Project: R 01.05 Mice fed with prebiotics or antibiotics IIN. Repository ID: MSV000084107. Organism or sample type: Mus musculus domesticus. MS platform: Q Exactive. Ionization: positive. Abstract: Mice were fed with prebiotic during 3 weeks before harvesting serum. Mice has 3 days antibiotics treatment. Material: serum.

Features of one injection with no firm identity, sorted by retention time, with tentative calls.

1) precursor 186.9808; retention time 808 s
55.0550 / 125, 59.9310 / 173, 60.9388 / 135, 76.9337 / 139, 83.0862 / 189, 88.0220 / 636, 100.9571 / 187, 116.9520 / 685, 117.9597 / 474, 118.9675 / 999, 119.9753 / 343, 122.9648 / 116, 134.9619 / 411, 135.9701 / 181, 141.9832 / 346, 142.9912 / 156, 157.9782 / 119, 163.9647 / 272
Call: Reads as inorganic or metal-containing ion.

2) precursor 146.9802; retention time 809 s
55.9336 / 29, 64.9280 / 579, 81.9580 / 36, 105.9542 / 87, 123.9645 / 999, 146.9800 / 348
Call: Reads as inorganic or metal-containing ion.

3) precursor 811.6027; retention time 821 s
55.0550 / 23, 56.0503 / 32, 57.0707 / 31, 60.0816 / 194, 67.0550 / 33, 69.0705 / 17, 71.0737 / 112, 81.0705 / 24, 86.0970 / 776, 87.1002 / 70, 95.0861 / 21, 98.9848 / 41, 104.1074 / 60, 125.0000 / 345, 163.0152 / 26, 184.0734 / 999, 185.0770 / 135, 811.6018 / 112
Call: Probably PC 38:4, C46H84NO8P, as [M+H]+. The selected precursor is its M+1 isotope peak.

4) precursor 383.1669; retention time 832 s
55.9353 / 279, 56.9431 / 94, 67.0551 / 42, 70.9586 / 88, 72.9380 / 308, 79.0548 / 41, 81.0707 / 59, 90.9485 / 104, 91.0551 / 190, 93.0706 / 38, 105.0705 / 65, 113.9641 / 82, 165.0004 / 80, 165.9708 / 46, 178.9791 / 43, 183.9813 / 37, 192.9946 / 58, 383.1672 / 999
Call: No annotation.

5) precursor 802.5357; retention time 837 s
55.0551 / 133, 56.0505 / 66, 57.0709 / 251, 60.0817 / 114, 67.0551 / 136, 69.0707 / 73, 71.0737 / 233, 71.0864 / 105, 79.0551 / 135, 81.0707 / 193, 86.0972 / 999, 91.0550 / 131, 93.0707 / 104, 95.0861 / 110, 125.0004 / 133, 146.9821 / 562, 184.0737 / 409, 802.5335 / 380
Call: Ion formula C44H78NNaO8P+; adduct and structure open.
Peaks:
  802.5335 precursor
  146.9821 C2H5NaO4P+
  95.0861 C7H11+
  93.0707 C7H9+
  91.0550 C7H7+
  86.0972 C5H12N+
  81.0707 C6H9+
  79.0551 C6H7+
  71.0864 C5H11+
  69.0707 C5H9+
  67.0551 C5H7+
  60.0817 C3H10N+
  57.0709 C4H9+
  56.0505 C3H6N+
  55.0551 C4H7+

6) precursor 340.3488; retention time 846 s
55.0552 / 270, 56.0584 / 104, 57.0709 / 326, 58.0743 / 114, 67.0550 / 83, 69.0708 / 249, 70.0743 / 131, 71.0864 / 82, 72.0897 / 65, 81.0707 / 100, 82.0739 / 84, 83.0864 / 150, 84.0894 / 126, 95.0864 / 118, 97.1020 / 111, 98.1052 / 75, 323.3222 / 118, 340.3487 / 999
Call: Probably FA 22:1 amide, C22H43NO, as [M+H]+. The selected precursor is its M+2 isotope peak.

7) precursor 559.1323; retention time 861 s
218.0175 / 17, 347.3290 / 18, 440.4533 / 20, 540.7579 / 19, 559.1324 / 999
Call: Ion formula probably C23H19ClF3N10O2+.

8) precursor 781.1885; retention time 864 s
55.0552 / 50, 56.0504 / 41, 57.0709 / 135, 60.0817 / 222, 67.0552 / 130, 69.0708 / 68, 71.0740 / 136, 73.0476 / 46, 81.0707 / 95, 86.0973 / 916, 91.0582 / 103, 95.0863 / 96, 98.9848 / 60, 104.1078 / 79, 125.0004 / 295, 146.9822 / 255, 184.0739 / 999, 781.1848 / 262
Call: No annotation.

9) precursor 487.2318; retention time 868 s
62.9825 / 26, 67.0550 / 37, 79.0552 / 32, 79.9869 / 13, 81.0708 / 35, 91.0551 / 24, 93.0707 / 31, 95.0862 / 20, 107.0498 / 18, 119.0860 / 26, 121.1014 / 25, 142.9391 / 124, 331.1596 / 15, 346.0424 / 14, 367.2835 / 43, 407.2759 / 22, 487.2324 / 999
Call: Ion formula probably C25H36NaO8+. This scan alone may not settle the call.
Peaks:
  487.2324 precursor
  121.1014 C9H13+
  119.0860 C9H11+
  107.0498 C7H7O+
  95.0862 C7H11+
  93.0707 C7H9+
  91.0551 C7H7+
  81.0708 C6H9+
  79.0552 C6H7+
  67.0550 C5H7+

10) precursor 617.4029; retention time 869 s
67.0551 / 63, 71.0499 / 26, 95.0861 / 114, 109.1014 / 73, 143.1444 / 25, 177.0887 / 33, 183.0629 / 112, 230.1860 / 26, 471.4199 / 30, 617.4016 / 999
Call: Tentative formulas, best first: C34H58NaO8+ (score 0.36, explains 84%).

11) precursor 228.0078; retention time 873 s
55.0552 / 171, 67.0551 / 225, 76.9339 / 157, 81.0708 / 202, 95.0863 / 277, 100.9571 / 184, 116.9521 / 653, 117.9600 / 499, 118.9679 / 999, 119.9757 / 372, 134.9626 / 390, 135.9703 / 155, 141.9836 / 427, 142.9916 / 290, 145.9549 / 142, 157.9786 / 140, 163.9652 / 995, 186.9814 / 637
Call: Reads as inorganic or metal-containing ion.

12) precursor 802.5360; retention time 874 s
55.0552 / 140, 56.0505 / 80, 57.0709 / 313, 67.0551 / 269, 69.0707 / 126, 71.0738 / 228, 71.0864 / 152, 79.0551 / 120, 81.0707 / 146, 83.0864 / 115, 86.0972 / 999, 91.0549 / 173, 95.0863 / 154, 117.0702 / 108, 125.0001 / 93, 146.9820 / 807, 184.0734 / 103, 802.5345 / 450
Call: Ion formula C44H78NNaO8P+; adduct and structure open.
Peaks:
  802.5345 precursor
  146.9820 C2H5NaO4P+
  117.0702 C9H9+
  95.0863 C7H11+
  91.0549 C7H7+
  86.0972 C5H12N+
  83.0864 C6H11+
  81.0707 C6H9+
  79.0551 C6H7+
  71.0864 C5H11+
  69.0707 C5H9+
  67.0551 C5H7+
  57.0709 C4H9+
  56.0505 C3H6N+
  55.0552 C4H7+

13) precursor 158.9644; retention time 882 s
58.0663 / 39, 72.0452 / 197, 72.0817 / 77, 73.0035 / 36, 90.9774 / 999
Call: No confident match or formula.

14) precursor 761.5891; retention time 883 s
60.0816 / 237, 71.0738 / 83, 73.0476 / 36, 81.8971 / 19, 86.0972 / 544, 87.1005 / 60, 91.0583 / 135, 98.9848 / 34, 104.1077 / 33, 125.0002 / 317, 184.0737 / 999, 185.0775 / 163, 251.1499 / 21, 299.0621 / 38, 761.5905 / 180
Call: Ion formula C42H83NO8P+; adduct and structure open. The selected precursor is its M+1 isotope peak.

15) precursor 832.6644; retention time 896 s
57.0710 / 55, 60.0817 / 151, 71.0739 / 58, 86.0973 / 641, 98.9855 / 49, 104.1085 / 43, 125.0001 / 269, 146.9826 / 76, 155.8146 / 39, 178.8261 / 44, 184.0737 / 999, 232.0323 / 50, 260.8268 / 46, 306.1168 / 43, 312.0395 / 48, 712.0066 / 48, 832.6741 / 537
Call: Unassigned.

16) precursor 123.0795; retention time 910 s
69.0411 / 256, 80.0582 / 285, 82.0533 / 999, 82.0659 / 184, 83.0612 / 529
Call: No annotation.

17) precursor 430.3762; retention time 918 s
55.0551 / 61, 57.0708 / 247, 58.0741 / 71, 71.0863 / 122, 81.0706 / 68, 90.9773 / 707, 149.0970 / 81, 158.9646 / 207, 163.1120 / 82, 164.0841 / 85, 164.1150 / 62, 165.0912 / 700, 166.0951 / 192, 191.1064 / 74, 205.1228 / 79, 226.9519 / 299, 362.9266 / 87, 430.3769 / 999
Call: Ion formula probably C29H49O2+. The selected precursor is its M+1 isotope peak.

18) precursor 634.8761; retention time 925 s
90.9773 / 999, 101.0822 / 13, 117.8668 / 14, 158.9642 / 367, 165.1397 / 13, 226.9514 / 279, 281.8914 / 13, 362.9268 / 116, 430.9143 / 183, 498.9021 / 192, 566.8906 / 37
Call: Reads as inorganic or metal-containing ion.

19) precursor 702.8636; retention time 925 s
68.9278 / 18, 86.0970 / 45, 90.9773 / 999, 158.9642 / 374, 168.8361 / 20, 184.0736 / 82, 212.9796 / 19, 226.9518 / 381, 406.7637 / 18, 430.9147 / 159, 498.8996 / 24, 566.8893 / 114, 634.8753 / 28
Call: Likely salt cluster ion: C10H10O20Na11+.

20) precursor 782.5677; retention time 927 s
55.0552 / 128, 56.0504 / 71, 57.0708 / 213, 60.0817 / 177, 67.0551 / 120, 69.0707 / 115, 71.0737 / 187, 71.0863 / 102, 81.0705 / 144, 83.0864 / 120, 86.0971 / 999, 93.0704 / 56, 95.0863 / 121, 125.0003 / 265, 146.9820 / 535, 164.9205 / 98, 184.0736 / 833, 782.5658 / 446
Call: Ion C42H82NNaO8P+, likely [M+Na]+ of C42H82NO8P; structure open. Class: Glycerophospholipids.
Peaks:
  782.5658 precursor
  146.9820 C2H5NaO4P+
  95.0863 C7H11+
  93.0704 C7H9+
  86.0971 C5H12N+
  83.0864 C6H11+
  81.0705 C6H9+
  71.0863 C5H11+
  69.0707 C5H9+
  67.0551 C5H7+
  60.0817 C3H10N+
  57.0708 C4H9+
  56.0504 C3H6N+
  55.0552 C4H7+

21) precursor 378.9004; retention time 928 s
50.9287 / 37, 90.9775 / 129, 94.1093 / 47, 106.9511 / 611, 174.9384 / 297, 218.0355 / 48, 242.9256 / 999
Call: Reads as inorganic or metal-containing ion.

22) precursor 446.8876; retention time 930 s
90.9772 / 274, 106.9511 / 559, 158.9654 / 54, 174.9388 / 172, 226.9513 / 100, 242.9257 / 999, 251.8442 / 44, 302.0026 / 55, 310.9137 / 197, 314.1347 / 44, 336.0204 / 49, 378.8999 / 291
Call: Reads as inorganic or metal-containing ion.

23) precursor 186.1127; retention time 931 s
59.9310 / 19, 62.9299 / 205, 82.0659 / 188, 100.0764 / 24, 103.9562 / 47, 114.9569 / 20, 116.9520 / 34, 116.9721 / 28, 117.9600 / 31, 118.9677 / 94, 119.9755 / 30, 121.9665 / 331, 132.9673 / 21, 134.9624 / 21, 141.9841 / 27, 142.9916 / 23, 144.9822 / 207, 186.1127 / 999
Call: Reads as inorganic or metal-containing ion. This scan alone may not settle the call.

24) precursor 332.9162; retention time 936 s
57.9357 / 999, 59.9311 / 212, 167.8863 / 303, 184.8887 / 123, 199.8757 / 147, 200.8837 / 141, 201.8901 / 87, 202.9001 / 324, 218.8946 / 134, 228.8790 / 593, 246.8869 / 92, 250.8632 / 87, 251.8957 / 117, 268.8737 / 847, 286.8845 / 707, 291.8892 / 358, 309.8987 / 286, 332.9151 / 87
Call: Reads as inorganic or metal-containing ion.

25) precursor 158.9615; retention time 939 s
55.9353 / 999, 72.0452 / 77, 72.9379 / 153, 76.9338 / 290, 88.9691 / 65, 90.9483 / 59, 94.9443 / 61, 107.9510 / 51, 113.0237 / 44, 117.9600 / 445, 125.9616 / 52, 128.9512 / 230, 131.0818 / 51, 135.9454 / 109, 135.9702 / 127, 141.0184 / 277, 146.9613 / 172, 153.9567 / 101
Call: Likely iron adduct ion: FeC3H5NO3+.
